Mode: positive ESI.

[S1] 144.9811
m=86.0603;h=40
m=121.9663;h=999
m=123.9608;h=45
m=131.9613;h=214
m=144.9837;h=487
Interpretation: Reads as inorganic or metal-containing ion. Confidence 0.80. Retention 9.8 min.

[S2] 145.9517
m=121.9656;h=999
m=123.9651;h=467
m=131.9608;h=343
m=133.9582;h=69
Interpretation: Reads as inorganic or metal-containing ion. Confidence 0.80. Retention 10.5 min.

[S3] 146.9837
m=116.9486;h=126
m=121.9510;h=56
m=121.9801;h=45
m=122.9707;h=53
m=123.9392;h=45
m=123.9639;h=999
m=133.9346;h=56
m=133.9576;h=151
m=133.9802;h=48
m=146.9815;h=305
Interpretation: Reads as inorganic or metal-containing ion. Confidence 0.80. Retention 10.2 min.

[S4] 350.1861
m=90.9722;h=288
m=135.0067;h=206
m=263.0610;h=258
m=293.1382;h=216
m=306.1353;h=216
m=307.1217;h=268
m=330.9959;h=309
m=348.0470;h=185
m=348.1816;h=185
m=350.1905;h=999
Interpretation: Tentative composition C21H24N3O2+. Retention 10.4 min.

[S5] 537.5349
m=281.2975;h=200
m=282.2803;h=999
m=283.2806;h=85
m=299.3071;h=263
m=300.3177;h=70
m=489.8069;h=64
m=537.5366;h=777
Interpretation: Ion formula C34H69N2O2+; adduct and structure open. A better scan would help confirm this. Retention 10.3 min.

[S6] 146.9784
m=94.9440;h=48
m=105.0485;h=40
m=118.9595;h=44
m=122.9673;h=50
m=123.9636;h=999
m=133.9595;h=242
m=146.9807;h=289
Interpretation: Reads as inorganic or metal-containing ion. Confidence 0.80. Retention 10.1 min.
